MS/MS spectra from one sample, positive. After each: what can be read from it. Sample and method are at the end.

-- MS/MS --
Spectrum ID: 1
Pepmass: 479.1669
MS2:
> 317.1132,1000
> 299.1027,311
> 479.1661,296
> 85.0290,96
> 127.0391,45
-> C22H27N2O10+; most likely C22H26N2O10 as [M+H]+. No structure assigned. (p = 0.73). RT 4.7 min.
Assigned peaks: m/z 479.1661 precursor; m/z 317.1132 C16H17N2O5+ (loss of C6H10O5); m/z 299.1027 C16H15N2O4+ (loss of C6H12O6); m/z 127.0391 C6H7O3+; m/z 85.0290 C4H5O2+

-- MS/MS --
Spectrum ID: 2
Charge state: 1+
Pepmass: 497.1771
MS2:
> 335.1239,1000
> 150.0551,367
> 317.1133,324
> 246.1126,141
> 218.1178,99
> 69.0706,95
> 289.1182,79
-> C22H29N2O11+; most likely C22H28N2O11 as [M+H]+. No structure assigned. (p = 0.72). RT 4.8 min.
Assigned peaks: m/z 335.1239 C16H19N2O6+ (loss of C6H10O5); m/z 317.1133 C16H17N2O5+ (loss of C6H12O6); m/z 289.1182 C15H17N2O4+; m/z 246.1126 C14H16NO3+; m/z 218.1178 C13H16NO2+; m/z 150.0551 C8H8NO2+; m/z 69.0706 C5H9+

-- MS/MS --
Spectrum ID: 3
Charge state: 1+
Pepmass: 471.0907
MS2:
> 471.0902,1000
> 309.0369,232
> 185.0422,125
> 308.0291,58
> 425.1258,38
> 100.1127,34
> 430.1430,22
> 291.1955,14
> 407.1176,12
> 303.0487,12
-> Likely Kaempferol-3-O-glucoside, O=c1c(OC2OC(CO)C(O)C(O)C2O)c(-c2ccc(O)cc2)oc2cc(O)cc(O)c12 or a close isomer (C21H20O11, [M+Na]+). (p = 0.78). RT 4.8 min.
Assigned peaks: m/z 471.0902 precursor; m/z 309.0369 C15H10NaO6+ (loss of C6H10O5); m/z 308.0291 C15H9NaO6+•; m/z 185.0422 C6H10NaO5+
Structure candidates for C21H20O11 [M+Na]+, most likely first: Kaempferol-3-O-glucoside, O=c1c(OC2OC(CO)C(O)C(O)C2O)c(-c2ccc(O)cc2)oc2cc(O)cc(O)c12 (0.78); kaempferol 3-O-glucofuranoside, O=c1c(OC2OC(C(O)CO)C(O)C2O)c(-c2ccc(O)cc2)oc2cc(O)cc(O)c12 (0.04); something else (0.18)

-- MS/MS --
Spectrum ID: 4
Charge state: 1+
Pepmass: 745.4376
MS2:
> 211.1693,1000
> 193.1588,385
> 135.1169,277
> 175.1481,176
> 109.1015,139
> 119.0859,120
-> Tentative composition C38H65O14+. (p = 0.88). RT 4.8 min.
Assigned peaks: m/z 211.1693 C13H23O2+; m/z 193.1588 C13H21O+; m/z 175.1481 C13H19+; m/z 135.1169 C10H15+; m/z 119.0859 C9H11+; m/z 109.1015 C8H13+
Structure candidates for C19H32O7 [2M+H]+, most likely first: CC1=CC(=O)CC(C)(C)C1CCC(C)OC1OC(CO)C(O)C(O)C1O (0.14); something else (0.86)

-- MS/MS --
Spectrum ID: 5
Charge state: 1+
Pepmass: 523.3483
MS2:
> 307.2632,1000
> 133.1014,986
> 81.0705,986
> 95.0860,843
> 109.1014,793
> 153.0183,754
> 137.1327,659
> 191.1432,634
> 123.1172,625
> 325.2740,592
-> Low-mass fragments fit 137.1327 C10H17+, 133.1014 C10H13+, 123.1172 C9H15+, 109.1014 C8H13+, 95.0860 C7H11+, 81.0705 C6H9+. Tentative formulas, best first: C27H47N4O6+ (100% of fragment height). RT 4.8 min.

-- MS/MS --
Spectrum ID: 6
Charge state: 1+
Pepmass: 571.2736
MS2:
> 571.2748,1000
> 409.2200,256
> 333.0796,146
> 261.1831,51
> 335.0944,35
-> Tentative composition C26H44NaO12+. A better scan would help confirm this. (p = 0.87). RT 4.8 min.
Assigned peaks: m/z 571.2748 precursor; m/z 409.2200 C20H34NaO7+ (loss of C6H10O5); m/z 335.0944 C11H20NaO10+; m/z 333.0796 C11H18NaO10+; m/z 261.1831 C15H26NaO2+

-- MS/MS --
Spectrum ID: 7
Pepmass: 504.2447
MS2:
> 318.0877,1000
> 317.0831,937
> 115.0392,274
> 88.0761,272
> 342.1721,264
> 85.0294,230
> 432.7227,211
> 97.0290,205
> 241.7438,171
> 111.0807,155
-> Ion formula C23H38NO11+; adduct and structure open. A better scan would help confirm this. RT 4.8 min.

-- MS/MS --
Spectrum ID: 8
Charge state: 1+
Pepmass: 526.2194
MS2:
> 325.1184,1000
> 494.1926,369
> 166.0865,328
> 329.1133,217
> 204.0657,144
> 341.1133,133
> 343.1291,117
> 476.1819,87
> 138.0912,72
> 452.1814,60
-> C27H32N3O8+; most likely C27H31N3O8 as [M+H]+. No structure assigned. (p = 0.85). RT 4.9 min.
Assigned peaks: m/z 494.1926 C26H28N3O7+ (loss of CH4O); m/z 476.1819 C26H26N3O6+ (loss of CH6O2); m/z 452.1814 C24H26N3O6+ (loss of C3H6O2); m/z 343.1291 C18H19N2O5+ (loss of C9H13NO3); m/z 341.1133 C18H17N2O5+ (loss of C9H15NO3); m/z 329.1133 C17H17N2O5+ (loss of C10H15NO3); m/z 325.1184 C18H17N2O4+; m/z 204.0657 C11H10NO3+; m/z 166.0865 C9H12NO2+; m/z 138.0912 C8H12NO+

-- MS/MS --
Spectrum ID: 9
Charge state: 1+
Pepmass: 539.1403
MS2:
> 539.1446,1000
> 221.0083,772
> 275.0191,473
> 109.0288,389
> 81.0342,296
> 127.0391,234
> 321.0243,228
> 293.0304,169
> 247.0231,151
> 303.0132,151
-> Tentative composition C24H27O14+. A better scan would help confirm this. (p = 0.74). RT 4.9 min.
Assigned peaks: m/z 539.1446 precursor; m/z 321.0243 C14H9O9+; m/z 293.0304 C13H9O8+; m/z 275.0191 C13H7O7+; m/z 247.0231 C12H7O6+; m/z 127.0391 C6H7O3+; m/z 109.0288 C6H5O2+; m/z 81.0342 C5H5O+
Structure candidates for C24H26O14 [M+H]+, most likely first: CCCCOC1OC2COC(=O)c3cc(O)c(O)c(O)c3-c3c(cc(O)c(O)c3O)C(=O)OC2C(O)C1O (in silico) (0.07); CCCCOC1OC2COC(=O)c3cc(O)c(O)c(O)c3-c3c(cc(O)c(O)c3O)C(=O)OC(C2O)C1O (in silico) (0.04); something else (0.89)

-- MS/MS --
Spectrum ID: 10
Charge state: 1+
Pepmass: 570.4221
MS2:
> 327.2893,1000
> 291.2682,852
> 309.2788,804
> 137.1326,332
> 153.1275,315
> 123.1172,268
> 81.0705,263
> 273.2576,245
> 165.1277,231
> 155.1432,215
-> Low-mass fragments fit 165.1277 C11H17O+, 155.1432 C10H19O+, 137.1326 C10H17+, 123.1172 C9H15+, 81.0705 C6H9+. RT 4.9 min.

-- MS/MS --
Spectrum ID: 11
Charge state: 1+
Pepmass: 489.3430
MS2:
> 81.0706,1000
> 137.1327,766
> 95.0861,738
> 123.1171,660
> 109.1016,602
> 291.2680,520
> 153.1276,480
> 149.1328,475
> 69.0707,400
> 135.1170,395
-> C26H49O8+; most likely C26H48O8 as [M+H]+. No structure assigned. (p = 0.73). RT 4.9 min.
Assigned peaks: m/z 291.2680 C20H35O+ (loss of C6H14O7); m/z 153.1276 C10H17O+; m/z 149.1328 C11H17+; m/z 137.1327 C10H17+; m/z 135.1170 C10H15+; m/z 123.1171 C9H15+; m/z 109.1016 C8H13+; m/z 95.0861 C7H11+; m/z 81.0706 C6H9+; m/z 69.0707 C5H9+

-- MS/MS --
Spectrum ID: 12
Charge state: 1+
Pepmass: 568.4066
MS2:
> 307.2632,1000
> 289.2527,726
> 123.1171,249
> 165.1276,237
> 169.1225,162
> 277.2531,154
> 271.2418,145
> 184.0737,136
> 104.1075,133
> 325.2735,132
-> Low-mass fragments fit 169.1225 C10H17O2+, 165.1276 C11H17O+, 123.1171 C9H15+, 104.1075 C5H14NO+. Tentative formulas, best first: C28H58NO10+ (95% of fragment height). RT 4.9 min.

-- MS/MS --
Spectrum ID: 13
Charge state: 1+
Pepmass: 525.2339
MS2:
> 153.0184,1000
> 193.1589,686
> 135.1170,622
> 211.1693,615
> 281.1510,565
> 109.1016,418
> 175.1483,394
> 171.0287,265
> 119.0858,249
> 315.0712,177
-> C26H37O11+; most likely C26H36O11 as [M+H]+. No structure assigned. (p = 0.80). RT 4.9 min.
Assigned peaks: m/z 315.0712 C13H15O9+; m/z 211.1693 C13H23O2+; m/z 193.1589 C13H21O+; m/z 175.1483 C13H19+; m/z 171.0287 C7H7O5+; m/z 153.0184 C7H5O4+; m/z 135.1170 C10H15+; m/z 119.0858 C9H11+; m/z 109.1016 C8H13+
Structure candidates for C26H36O11 [M+H]+, most likely first: CC1=CC(=O)CC(C)(C)C1CCC(C)OC1OC(COC(=O)c2cc(O)c(O)c(O)c2)C(O)C(O)C1O (0.30); something else (0.70)

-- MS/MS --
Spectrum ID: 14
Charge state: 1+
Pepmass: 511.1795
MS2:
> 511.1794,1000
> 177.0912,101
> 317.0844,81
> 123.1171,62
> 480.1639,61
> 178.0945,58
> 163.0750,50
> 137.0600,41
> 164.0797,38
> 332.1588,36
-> Tentative composition C24H31O12+. A better scan would help confirm this. (p = 0.73). RT 5.0 min.
Assigned peaks: m/z 511.1794 precursor; m/z 480.1639 C23H28O11+•; m/z 177.0912 C11H13O2+; m/z 163.0750 C10H11O2+; m/z 137.0600 C8H9O2+; m/z 123.1171 C9H15+

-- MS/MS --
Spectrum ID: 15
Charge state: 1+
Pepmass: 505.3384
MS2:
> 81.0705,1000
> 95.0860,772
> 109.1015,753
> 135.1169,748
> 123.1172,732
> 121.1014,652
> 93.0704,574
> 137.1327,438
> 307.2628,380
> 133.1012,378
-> Low-mass fragments fit 137.1327 C10H17+, 135.1169 C10H15+, 133.1012 C10H13+, 123.1172 C9H15+, 121.1014 C9H13+, 109.1015 C8H13+, 95.0860 C7H11+, 93.0704 C7H9+, 81.0705 C6H9+. Tentative formulas, best first: C26H49O9+ (96% of fragment height); C27H45N4O5+ (100% of fragment height). RT 5.0 min.

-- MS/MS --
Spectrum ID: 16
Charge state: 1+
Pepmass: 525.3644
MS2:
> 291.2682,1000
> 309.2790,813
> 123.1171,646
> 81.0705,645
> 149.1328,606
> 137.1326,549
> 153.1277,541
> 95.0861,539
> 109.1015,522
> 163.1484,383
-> Low-mass fragments fit 163.1484 C12H19+, 153.1277 C10H17O+, 149.1328 C11H17+, 137.1326 C10H17+, 123.1171 C9H15+, 109.1015 C8H13+, 95.0861 C7H11+, 81.0705 C6H9+. Tentative formulas, best first: C27H49N4O6+ (100% of fragment height). RT 5.0 min.

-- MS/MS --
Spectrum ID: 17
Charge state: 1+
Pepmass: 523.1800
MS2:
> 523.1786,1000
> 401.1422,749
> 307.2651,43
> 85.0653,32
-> Tentative composition C23H32NaO12+. (p = 0.51). RT 5.1 min.
Assigned peaks: m/z 523.1786 precursor; m/z 401.1422 C16H26NaO10+ (loss of C7H6O2); m/z 85.0653 C5H9O+

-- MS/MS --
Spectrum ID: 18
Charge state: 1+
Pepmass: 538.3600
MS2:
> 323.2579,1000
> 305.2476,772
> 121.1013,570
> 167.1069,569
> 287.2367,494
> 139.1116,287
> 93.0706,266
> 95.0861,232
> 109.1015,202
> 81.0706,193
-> Low-mass fragments fit 121.1013 C9H13+, 109.1015 C8H13+, 95.0861 C7H11+, 93.0706 C7H9+, 81.0706 C6H9+. RT 5.1 min.

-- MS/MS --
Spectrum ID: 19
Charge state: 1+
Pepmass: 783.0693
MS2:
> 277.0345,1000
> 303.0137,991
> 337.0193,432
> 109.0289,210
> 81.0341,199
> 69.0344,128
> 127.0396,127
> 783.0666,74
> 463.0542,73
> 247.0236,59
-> C34H23O22+; most likely C34H22O22 as [M+H]+. No structure assigned. (p = 0.72). RT 5.1 min.
Assigned peaks: m/z 783.0666 precursor; m/z 337.0193 C14H9O10+; m/z 277.0345 C13H9O7+; m/z 247.0236 C12H7O6+; m/z 127.0396 C6H7O3+; m/z 109.0289 C6H5O2+; m/z 81.0341 C5H5O+; m/z 69.0344 C4H5O+

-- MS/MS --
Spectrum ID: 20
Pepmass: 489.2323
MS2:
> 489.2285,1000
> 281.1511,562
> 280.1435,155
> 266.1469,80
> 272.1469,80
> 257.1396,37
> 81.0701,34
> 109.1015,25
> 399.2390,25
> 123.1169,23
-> Tentative composition C21H38NaO11+. This ion alone may not settle the call. RT 5.1 min.

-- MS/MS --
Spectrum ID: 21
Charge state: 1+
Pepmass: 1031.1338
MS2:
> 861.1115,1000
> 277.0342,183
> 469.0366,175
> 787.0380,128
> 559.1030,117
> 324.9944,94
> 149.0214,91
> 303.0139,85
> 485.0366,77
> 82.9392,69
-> Tentative composition C45H36NaO27+. This ion alone may not settle the call. (p = 0.80). RT 5.2 min.
Assigned peaks: m/z 277.0342 C13H9O7+; m/z 149.0214 C6H6NaO3+

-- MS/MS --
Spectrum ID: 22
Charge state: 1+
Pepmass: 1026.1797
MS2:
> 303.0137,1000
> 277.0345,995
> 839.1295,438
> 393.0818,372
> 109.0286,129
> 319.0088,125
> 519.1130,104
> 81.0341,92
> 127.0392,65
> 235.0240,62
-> Tentative composition C45H40NO27+. (p = 0.81). RT 5.2 min.
Assigned peaks: m/z 839.1295 C38H31O22+ (loss of C7H9NO5); m/z 519.1130 C24H23O13+; m/z 393.0818 C18H17O10+; m/z 277.0345 C13H9O7+; m/z 235.0240 C11H7O6+; m/z 127.0392 C6H7O3+; m/z 109.0286 C6H5O2+; m/z 81.0341 C5H5O+

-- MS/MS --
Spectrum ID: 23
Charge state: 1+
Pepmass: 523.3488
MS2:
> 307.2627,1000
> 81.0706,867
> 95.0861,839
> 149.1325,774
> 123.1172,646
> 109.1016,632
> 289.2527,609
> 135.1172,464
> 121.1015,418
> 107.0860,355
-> Low-mass fragments fit 149.1325 C11H17+, 135.1172 C10H15+, 123.1172 C9H15+, 121.1015 C9H13+, 109.1016 C8H13+, 107.0860 C8H11+, 95.0861 C7H11+, 81.0706 C6H9+. Tentative formulas, best first: C27H47N4O6+ (97% of fragment height). RT 5.2 min.

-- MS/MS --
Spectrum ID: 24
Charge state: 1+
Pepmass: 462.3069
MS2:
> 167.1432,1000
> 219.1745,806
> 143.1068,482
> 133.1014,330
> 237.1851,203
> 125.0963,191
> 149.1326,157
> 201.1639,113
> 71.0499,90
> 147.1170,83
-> C23H44NO8+; most likely C23H40O8 as [M+NH4]+. No structure assigned. (p = 0.81). RT 5.2 min.
Assigned peaks: m/z 237.1851 C15H25O2+; m/z 219.1745 C15H23O+; m/z 201.1639 C15H21+; m/z 167.1432 C11H19O+; m/z 149.1326 C11H17+; m/z 147.1170 C11H15+; m/z 143.1068 C8H15O2+; m/z 133.1014 C10H13+; m/z 125.0963 C8H13O+; m/z 71.0499 C4H7O+

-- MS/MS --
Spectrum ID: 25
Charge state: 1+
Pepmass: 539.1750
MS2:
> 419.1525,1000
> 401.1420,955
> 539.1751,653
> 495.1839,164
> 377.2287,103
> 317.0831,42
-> C23H32NaO13+; most likely C23H32O13 as [M+Na]+. No structure assigned. A better scan would help confirm this. (p = 0.83). RT 5.2 min.
Assigned peaks: m/z 539.1751 precursor; m/z 495.1839 C22H32NaO11+ (loss of CO2); m/z 419.1525 C16H28NaO11+ (loss of C7H4O2); m/z 401.1420 C16H26NaO10+ (loss of C7H6O3); m/z 317.0831 C11H18NaO9+

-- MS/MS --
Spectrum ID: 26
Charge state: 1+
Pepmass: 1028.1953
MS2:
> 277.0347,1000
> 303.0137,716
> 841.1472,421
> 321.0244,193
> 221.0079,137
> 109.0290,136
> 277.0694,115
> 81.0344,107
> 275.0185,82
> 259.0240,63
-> C45H42NO27+; most likely C45H38O27 as [M+NH4]+. No structure assigned. (p = 0.86). RT 5.3 min.
Assigned peaks: m/z 841.1472 C38H33O22+ (loss of C7H9NO5); m/z 321.0244 C14H9O9+; m/z 277.0347 C13H9O7+; m/z 275.0185 C13H7O7+; m/z 259.0240 C13H7O6+; m/z 109.0290 C6H5O2+; m/z 81.0344 C5H5O+
Structure candidates for C45H38O27 [M+NH4]+, most likely first: CCCCOC(=O)CC1C(=O)OC2C3COC(=O)c4cc(O)c(O)c(O)c4-c4c(cc(O)c(O)c4O)C(=O)OC2C(OC(=O)c2cc(O)c(O)c4c2C1C(O)C(=O)O4)C(OC(=O)c1cc(O)c(O)c(O)c1)O3 (in silico) (0.15); something else (0.85)

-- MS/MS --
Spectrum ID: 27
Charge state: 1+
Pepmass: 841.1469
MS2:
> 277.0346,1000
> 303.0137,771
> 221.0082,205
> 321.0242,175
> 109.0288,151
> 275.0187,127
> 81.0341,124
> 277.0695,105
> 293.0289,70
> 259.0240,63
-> Tentative composition C38H33O22+. (p = 0.64). RT 5.3 min.
Assigned peaks: m/z 321.0242 C14H9O9+; m/z 293.0289 C13H9O8+; m/z 277.0346 C13H9O7+; m/z 275.0187 C13H7O7+; m/z 259.0240 C13H7O6+; m/z 109.0288 C6H5O2+; m/z 81.0341 C5H5O+

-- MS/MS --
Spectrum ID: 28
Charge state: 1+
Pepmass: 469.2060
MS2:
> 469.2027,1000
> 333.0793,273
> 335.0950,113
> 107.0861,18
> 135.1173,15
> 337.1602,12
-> C21H34NaO10+; most likely C21H34O10 as [M+Na]+. No structure assigned. A better scan would help confirm this. (p = 0.82). RT 5.3 min.
Assigned peaks: m/z 469.2027 precursor; m/z 335.0950 C11H20NaO10+ (loss of C10H14); m/z 333.0793 C11H18NaO10+ (loss of C10H16); m/z 135.1173 C10H15+; m/z 107.0861 C8H11+
Structure candidates for C21H34O10 [M+Na]+, most likely first: CC1(C)C2CC=C(COC3OC(COC4OC(CO)C(O)C4O)C(O)C(O)C3O)C1C2 (0.08); CC1(C)C2CC=C(COC3OC(COC4OCC(O)C(O)C4O)C(O)C(O)C3O)C1C2 (0.06); something else (0.86)

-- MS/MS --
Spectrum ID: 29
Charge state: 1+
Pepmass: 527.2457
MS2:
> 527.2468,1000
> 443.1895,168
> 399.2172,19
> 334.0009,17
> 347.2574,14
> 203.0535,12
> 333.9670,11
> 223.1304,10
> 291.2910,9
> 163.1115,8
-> Ion formula C24H40NaO11+; adduct and structure open. A better scan would help confirm this. (p = 0.92). RT 5.4 min.
Assigned peaks: m/z 527.2468 precursor; m/z 223.1304 C11H20NaO3+; m/z 203.0535 C6H12NaO6+; m/z 163.1115 C11H15O+

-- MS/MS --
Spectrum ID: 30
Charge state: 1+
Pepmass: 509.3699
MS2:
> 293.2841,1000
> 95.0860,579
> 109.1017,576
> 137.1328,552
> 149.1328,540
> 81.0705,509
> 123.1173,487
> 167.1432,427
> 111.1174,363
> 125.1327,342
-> Low-mass fragments fit 167.1432 C11H19O+, 149.1328 C11H17+, 137.1328 C10H17+, 125.1327 C9H17+, 123.1173 C9H15+, 111.1174 C8H15+, 109.1017 C8H13+, 95.0860 C7H11+, 81.0705 C6H9+. Tentative formulas, best first: C26H53O9+ (92% of fragment height); C27H49N4O5+ (100% of fragment height). RT 5.5 min.

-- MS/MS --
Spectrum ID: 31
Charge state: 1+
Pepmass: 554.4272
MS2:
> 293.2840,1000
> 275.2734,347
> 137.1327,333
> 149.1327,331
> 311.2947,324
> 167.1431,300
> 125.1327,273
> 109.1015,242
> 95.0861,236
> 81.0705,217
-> C28H60NO9+; most likely C28H56O9 as [M+NH4]+. No structure assigned. (p = 0.80). RT 5.5 min.
Assigned peaks: m/z 293.2840 C20H37O+; m/z 275.2734 C20H35+; m/z 167.1431 C11H19O+; m/z 149.1327 C11H17+; m/z 137.1327 C10H17+; m/z 125.1327 C9H17+; m/z 109.1015 C8H13+; m/z 95.0861 C7H11+; m/z 81.0705 C6H9+

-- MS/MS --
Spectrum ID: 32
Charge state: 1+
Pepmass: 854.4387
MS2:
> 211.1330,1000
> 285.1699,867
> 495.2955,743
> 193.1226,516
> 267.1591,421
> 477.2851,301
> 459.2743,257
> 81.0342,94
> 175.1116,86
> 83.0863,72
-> Tentative composition C39H68NO19+. (p = 0.68). RT 5.5 min.
Assigned peaks: m/z 495.2955 C27H43O8+; m/z 477.2851 C27H41O7+; m/z 459.2743 C27H39O6+; m/z 285.1699 C15H25O5+; m/z 267.1591 C15H23O4+; m/z 211.1330 C12H19O3+; m/z 193.1226 C12H17O2+; m/z 175.1116 C12H15O+; m/z 83.0863 C6H11+; m/z 81.0342 C5H5O+

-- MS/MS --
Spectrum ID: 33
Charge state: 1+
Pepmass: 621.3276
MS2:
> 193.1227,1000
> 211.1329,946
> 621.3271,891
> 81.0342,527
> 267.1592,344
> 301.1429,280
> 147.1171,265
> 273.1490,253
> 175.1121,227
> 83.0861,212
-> Tentative composition C33H49O11+. (p = 0.77). RT 5.5 min.
Assigned peaks: m/z 621.3271 precursor; m/z 301.1429 C18H21O4+; m/z 273.1490 C17H21O3+; m/z 267.1592 C15H23O4+; m/z 211.1329 C12H19O3+; m/z 193.1227 C12H17O2+; m/z 175.1121 C12H15O+; m/z 147.1171 C11H15+; m/z 83.0861 C6H11+; m/z 81.0342 C5H5O+

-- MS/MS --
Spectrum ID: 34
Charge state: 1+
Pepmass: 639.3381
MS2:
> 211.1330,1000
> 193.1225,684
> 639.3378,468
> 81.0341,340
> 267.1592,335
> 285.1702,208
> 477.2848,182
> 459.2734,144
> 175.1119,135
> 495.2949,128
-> Tentative composition C33H51O12+. This ion alone may not settle the call. (p = 0.70). RT 5.5 min.
Assigned peaks: m/z 639.3378 precursor; m/z 495.2949 C27H43O8+ (loss of C6H8O4); m/z 477.2848 C27H41O7+ (loss of C6H10O5); m/z 459.2734 C27H39O6+ (loss of C6H12O6); m/z 285.1702 C15H25O5+; m/z 267.1592 C15H23O4+; m/z 211.1330 C12H19O3+; m/z 193.1225 C12H17O2+; m/z 175.1119 C12H15O+; m/z 81.0341 C5H5O+

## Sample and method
Source: Geranium maculatum
MS platform: Orbitrap Fusion
Material: leaf
Setting: botanical garden, adult live plants
Dataset: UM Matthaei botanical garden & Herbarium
